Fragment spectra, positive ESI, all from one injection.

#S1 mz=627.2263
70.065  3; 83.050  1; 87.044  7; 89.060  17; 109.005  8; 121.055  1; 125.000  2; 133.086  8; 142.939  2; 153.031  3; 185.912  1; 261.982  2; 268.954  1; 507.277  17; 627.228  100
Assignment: Low-mass fragments fit 89.060 C4H9O2+, 87.044 C4H7O2+, 83.050 C5H7O+, 70.065 C4H8N+. RT 161 s.

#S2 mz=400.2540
59.050  13 "C3H7O+"; 73.029  11 "C3H5O2+"; 87.044  39 "C4H7O2+"; 89.060  87 "C4H9O2+"; 101.060  7 "C5H9O2+"; 103.039  64 "C4H7O3+"; 103.075  7 "C5H11O2+"; 117.055  100 "C5H9O3+"; 131.070  22 "C6H11O3+"; 133.086  61; 147.065  10 "C6H11O4+"; 161.081  11 "C7H13O4+"; 175.096  8 "C8H15O4+"; 177.112  19 "C8H17O4+"; 191.091  7 "C8H15O5+"; 297.154  32 "C12H25O8+"; 355.196  19 "C15H31O9+ loss of C2H7N"; 400.255  13 "precursor"
Assignment: C17H38NO9+; most likely C17H34O9 as [M+NH4]+. No structure assigned. RT 161 s.

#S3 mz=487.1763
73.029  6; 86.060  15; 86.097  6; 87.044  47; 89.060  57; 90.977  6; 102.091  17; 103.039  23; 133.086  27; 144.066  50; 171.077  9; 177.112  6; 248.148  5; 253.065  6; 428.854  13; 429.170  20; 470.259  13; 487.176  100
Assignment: Tentative formulas, best first: C17H31N2O14+, score 0.50. Low-mass fragments fit 171.077 C7H11N2O3+, 144.066 C6H10NO3+, 103.039 C4H7O3+, 102.091 C5H12NO+, 89.060 C4H9O2+, 87.044 C4H7O2+, 86.097 C5H12N+, 86.060 C4H8NO+, 73.029 C3H5O2+. RT 161 s.

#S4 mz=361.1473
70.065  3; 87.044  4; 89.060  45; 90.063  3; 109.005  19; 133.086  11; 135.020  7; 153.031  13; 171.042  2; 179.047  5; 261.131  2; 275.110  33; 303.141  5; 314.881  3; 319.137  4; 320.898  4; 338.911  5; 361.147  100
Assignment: Tentative formulas, best first: C14H26NaO9+, score 0.17. Low-mass fragments fit 89.060 C4H9O2+, 87.044 C4H7O2+, 70.065 C4H8N+. RT 162 s.

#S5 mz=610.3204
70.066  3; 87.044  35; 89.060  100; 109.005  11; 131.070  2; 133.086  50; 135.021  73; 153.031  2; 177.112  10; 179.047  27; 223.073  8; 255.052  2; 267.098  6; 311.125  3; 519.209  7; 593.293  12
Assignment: Neutral losses: NH3 to 593.293. Low-mass fragments fit 89.060 C4H9O2+, 87.044 C4H7O2+. RT 163 s.

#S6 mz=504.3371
87.044  9 "C4H7O2+"; 89.060  100 "C4H9O2+"; 103.039  6 "C4H7O3+"; 131.070  3; 133.086  72; 134.089  2; 177.112  20 "C8H17O4+"; 221.138  4; 459.280  12 "C20H43O11+ loss of C2H7N"; 504.338  4 "precursor"
Assignment: Tentatively CCOCCOCCOCCOCCOCCOCCOCCOCCOCCOCCO (C22H46O11, [M+NH4]+). Likely class: Organooxygen compounds. RT 165 s.
Ranked candidates for C22H46O11 [M+NH4]+: CCOCCOCCOCCOCCOCCOCCOCCOCCOCCOCCO (64%); OCCOCCOCCOCCOCCCCOCCOCCOCCOCCOCCO (3%); something else (33%)

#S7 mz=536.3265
59.050  3; 69.034  3; 73.029  6 "C3H5O2+"; 73.065  4; 87.044  100 "C4H7O2+"; 89.060  39 "C4H9O2+"; 95.049  4 "C6H7O+"; 113.060  20 "C6H9O2+"; 117.091  4; 131.070  11 "C6H11O3+"; 133.086  21; 157.086  4; 175.097  4 "C8H15O4+"; 177.112  5 "C8H17O4+"; 201.112  2; 447.347  2
Assignment: C22H50NO13+; most likely C22H46O13 as [M+NH4]+. No structure assigned. RT 165 s.

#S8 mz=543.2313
119.002  2; 145.017  2; 163.028  12; 189.043  10 "C11H6N2Na+"; 207.054  22; 233.070  36 "C13H10N2NaO+"; 251.080  20 "C13H12N2NaO2+"; 259.085  4; 277.095  31 "C15H14N2NaO2+"; 303.111  10 "C17H16N2NaO2+"; 321.122  8 "C17H18N2NaO3+"; 347.138  3; 365.148  4 "C19H22N2NaO4+"; 409.175  4; 453.201  9; 497.227  100 "C25H34N2NaO7+ loss of CH2O2"; 498.230  8
Assignment: Best ion formula, uncertain: C26H36N2NaO9+. Another ion of the same compound would help confirm this. RT 165 s.

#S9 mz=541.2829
70.065  2; 86.096  1; 89.060  1; 523.272  53 "C22H44NaO12+ loss of H2O"; 524.277  6; 541.283  100 "precursor"
Assignment: Best ion formula, uncertain: C22H46NaO13+. This scan alone may not settle the call. RT 167 s.
Ranked candidates for C22H46O13 [M+Na]+: OCCOCCOCCOCCOCCOCCOCCOCCOCCOCCOCC(O)O (in silico) (6%); OCCOCCOCCOCCOCCOCCOCCOCCOCCOCCOCCOO (in silico) (5%); something else (89%)

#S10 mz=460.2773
73.029  7 "C3H5O2+"; 86.060  3; 87.044  26 "C4H7O2+"; 89.060  100 "C4H9O2+"; 90.063  4; 99.044  6 "C5H7O2+"; 103.039  8 "C4H7O3+"; 117.055  36 "C5H9O3+"; 123.117  4; 131.070  7 "C6H11O3+"; 132.066  4; 133.086  56; 134.090  4; 175.097  7 "C8H15O4+"; 177.112  14 "C8H17O4+"; 246.134  14 "C11H20NO5+"; 371.229  5 "C16H35O9+ loss of C3H7NO2"; 443.248  3
Assignment: Tentatively O=C(O)CCOCCOCCOCCOCCOCCOCCOCCOCCO (C19H38O11, [M+NH4]+). RT 170 s.
Ranked candidates for C19H38O11 [M+NH4]+: O=C(O)CCOCCOCCOCCOCCOCCOCCOCCOCCO (53%); something else (47%)

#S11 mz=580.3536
59.050  3; 69.034  2; 73.029  6 "C3H5O2+"; 73.065  4 "C4H9O+"; 87.044  100 "C4H7O2+"; 89.060  43 "C4H9O2+"; 95.049  4 "C6H7O+"; 113.060  21 "C6H9O2+"; 117.091  3; 131.070  11 "C6H11O3+"; 133.086  22; 157.086  5 "C8H13O3+"; 175.096  3; 177.112  4 "C8H17O4+"; 447.347  2
Assignment: Best ion formula, uncertain: C24H54NO14+. Likely class: Organooxygen compounds. RT 171 s.
Ranked candidates for C24H50O14 [M+NH4]+: OCCOCCOCCOCCOCCOCCOCCOCCOCCOCCOCCOCCOO (20%); OCCOCCOCCOCCOCCOCCOOCCOCCOCCOCCOCCOCCO (4%); something else (76%)

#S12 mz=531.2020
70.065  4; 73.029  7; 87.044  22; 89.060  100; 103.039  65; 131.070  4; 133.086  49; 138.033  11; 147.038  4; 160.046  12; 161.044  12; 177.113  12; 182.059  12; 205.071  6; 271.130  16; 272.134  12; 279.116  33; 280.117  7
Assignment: Low-mass fragments fit 103.039 C4H7O3+, 89.060 C4H9O2+, 87.044 C4H7O2+, 73.029 C3H5O2+. RT 171 s.

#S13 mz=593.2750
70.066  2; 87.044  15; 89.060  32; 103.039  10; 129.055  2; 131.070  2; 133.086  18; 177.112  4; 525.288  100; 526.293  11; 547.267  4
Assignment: Low-mass fragments fit 103.039 C4H7O3+, 89.060 C4H9O2+, 87.044 C4H7O2+. RT 173 s.

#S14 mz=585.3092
70.065  2; 81.070  1; 84.081  4; 87.044  1; 89.060  2 "C4H9O2+"; 102.091  23; 123.117  4 "C9H15+"; 128.106  1; 138.157  1; 141.092  1; 202.107  8; 232.099  1; 244.892  1; 284.183  2; 423.926  1; 567.299  45 "C24H48NaO13+ loss of H2O"; 568.301  5; 585.308  100 "precursor"
Assignment: Best ion formula, uncertain: C24H50NaO14+. Another ion of the same compound would help confirm this. RT 174 s.

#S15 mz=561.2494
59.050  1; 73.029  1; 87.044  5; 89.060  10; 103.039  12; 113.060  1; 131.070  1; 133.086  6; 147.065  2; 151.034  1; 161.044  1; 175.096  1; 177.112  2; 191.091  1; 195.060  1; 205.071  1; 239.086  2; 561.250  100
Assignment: Tentative formulas, best first: C21H41N2O15+, score 0.76; C33H37O8+, score 0.21. Assuming C21H41N2O15+: main product ions: 205.071 C8H13O6+, 195.060 C5H11N2O6+, 191.091 C8H15O5+, 177.112 C8H17O4+, 175.096 C8H15O4+, 161.044 C6H9O5+, 147.065 C6H11O4+, 131.070 C6H11O3+, 113.060 C6H9O2+, 103.039 C4H7O3+, 89.060 C4H9O2+, 87.044 C4H7O2+, 73.029 C3H5O2+, 59.050 C3H7O+. RT 175 s.

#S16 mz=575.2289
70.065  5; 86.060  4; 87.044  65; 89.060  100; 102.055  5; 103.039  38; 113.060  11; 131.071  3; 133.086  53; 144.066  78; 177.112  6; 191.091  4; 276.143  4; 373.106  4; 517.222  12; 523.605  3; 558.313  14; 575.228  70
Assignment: Tentative formulas, best first: C21H39N2O16+, score 0.44. Low-mass fragments fit 144.066 C6H10NO3+, 113.060 C6H9O2+, 103.039 C4H7O3+, 89.060 C4H9O2+, 87.044 C4H7O2+, 70.065 C4H8N+. RT 176 s.

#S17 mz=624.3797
59.050  3; 69.034  3; 73.029  7 "C3H5O2+"; 73.065  4 "C4H9O+"; 87.044  100 "C4H7O2+"; 88.047  2; 89.060  49 "C4H9O2+"; 95.049  5 "C6H7O+"; 113.060  23 "C6H9O2+"; 117.091  4; 131.070  11 "C6H11O3+"; 133.086  26; 157.086  5 "C8H13O3+"; 175.097  4; 177.112  6 "C8H17O4+"; 201.112  2; 447.347  3
Assignment: Best ion formula, uncertain: C26H58NO15+. Another ion of the same compound would help confirm this. RT 176 s.

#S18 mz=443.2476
59.050  10 "C3H7O+"; 73.029  70 "C3H5O2+"; 87.044  45 "C4H7O2+"; 89.060  100 "C4H9O2+"; 99.044  3; 103.039  8 "C4H7O3+"; 105.070  17 "C8H9+"; 115.076  3; 117.055  37 "C5H9O3+"; 131.070  6 "C6H11O3+"; 133.086  48; 161.081  3; 177.112  8 "C8H17O4+"; 187.042  6; 206.058  5; 228.071  6; 250.085  3; 307.084  5
Assignment: C19H39O11+; most likely C19H38O11 as [M+H]+. No structure assigned. RT 177 s.
Ranked candidates for C19H38O11 [M+H]+: O=COCCOCCOCCOCCOCCOCCOCCOCCOCCO (in silico) (17%); O=C(O)CCOCCOCCOCCOCCOCCOCCOCCOCCO (5%); something else (78%)

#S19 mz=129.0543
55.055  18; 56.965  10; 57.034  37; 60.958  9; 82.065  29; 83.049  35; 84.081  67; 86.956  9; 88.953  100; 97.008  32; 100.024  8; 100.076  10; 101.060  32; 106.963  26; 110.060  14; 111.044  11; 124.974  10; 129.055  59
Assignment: Neutral losses: H2O to 111.044, CO to 101.060, CH2O2 to 83.049, C2H2O3 to 55.055. Low-mass fragments fit 111.044 C6H7O2+, 101.060 C5H9O2+, 83.049 C5H7O+, 57.034 C3H5O+, 55.055 C4H7+. RT 177 s.

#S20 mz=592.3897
87.044  12 "C4H7O2+"; 89.060  100 "C4H9O2+"; 103.039  8 "C4H7O3+"; 131.070  5 "C6H11O3+"; 133.086  65; 175.097  2; 177.112  18 "C8H17O4+"; 221.139  3; 547.333  3; 592.391  2 "precursor"
Assignment: C26H58NO13+; most likely C26H54O13 as [M+NH4]+. No structure assigned. RT 178 s.
Ranked candidates for C26H54O13 [M+NH4]+: CCOCCOCCOCCOCCOCCOCCOCCOCCOCCOCCOCCOCCO (43%); OCCOCCOCCOCCOCCOCCCCOCCOCCOCCOCCOCCOCCO (5%); something else (52%)

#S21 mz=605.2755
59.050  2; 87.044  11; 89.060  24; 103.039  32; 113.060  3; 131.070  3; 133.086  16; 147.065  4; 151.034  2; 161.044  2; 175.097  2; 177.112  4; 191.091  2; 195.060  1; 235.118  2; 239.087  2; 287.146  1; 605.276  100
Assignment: Tentative formulas, best first: C23H45N2O16+, score 0.35. Low-mass fragments fit 131.070 C6H11O3+, 113.060 C6H9O2+, 103.039 C4H7O3+, 89.060 C4H9O2+, 87.044 C4H7O2+, 59.050 C3H7O+. RT 180 s.

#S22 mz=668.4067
59.050  3; 69.034  3; 73.029  5 "C3H5O2+"; 73.065  5 "C4H9O+"; 87.044  100 "C4H7O2+"; 89.060  54 "C4H9O2+"; 95.049  5 "C6H7O+"; 113.060  22 "C6H9O2+"; 117.091  5 "C6H13O2+"; 131.070  10 "C6H11O3+"; 133.086  29; 157.086  4; 175.097  3; 177.112  6 "C8H17O4+"; 201.112  2; 447.347  3
Assignment: Best ion formula, uncertain: C28H62NO16+. Another ion of the same compound would help confirm this. RT 181 s.

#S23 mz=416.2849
73.065  63 "C4H9O+"; 87.044  7 "C4H7O2+"; 89.060  100 "C4H9O2+"; 90.063  3; 117.091  77 "C6H13O2+"; 118.094  2; 131.070  3; 133.086  55; 134.089  2; 161.117  18 "C8H17O3+"; 177.112  13 "C8H17O4+"; 399.260  11 "C18H39O9+ loss of NH3"
Assignment: Likely 3,6,9,12,15,18,21,24-octaoxahexacosan-1-ol, CCOCCOCCOCCOCCOCCOCCOCCOCCO (C18H38O9, [M+NH4]+). RT 184 s.
Ranked candidates for C18H38O9 [M+NH4]+: 3,6,9,12,15,18,21,24-octaoxahexacosan-1-ol, CCOCCOCCOCCOCCOCCOCCOCCOCCO (74%); something else (26%)

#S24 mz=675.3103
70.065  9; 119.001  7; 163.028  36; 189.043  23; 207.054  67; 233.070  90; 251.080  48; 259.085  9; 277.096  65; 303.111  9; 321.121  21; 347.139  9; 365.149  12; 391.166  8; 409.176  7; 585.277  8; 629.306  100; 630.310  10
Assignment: Neutral losses: CH2O2 to 629.306. Low-mass fragments fit 70.065 C4H8N+. RT 184 s.

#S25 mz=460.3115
73.029  3; 73.065  4; 87.044  32 "C4H7O2+"; 89.060  100 "C4H9O2+"; 90.063  4; 102.091  3; 103.076  3; 107.070  2; 115.075  3; 131.070  11 "C6H11O3+"; 133.086  55; 134.089  3; 175.097  8 "C8H15O4+"; 177.112  15 "C8H17O4+"; 221.139  2; 371.228  5 "C16H35O9+ loss of C4H11NO"; 443.287  2; 447.347  3
Assignment: C20H46NO10+; most likely C20H42O10 as [M+NH4]+. No structure assigned. RT 187 s.
Ranked candidates for C20H42O10 [M+NH4]+: PEG-10EO, CCOCCOCCOCCOCCOCCOCCOCCOCCOCCO (49%); something else (51%)

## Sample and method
Species: Homo sapiens
Mass spectrometer: Q Exactive
Study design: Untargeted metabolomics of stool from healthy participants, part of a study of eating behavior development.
Method: C18 RP-UHPLC, Q Exactive, positive mode
Clinical group: healthy
Material: stool
Extract: ethanol-water (9:1)
Title: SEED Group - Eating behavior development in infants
Tags: Metabolomics
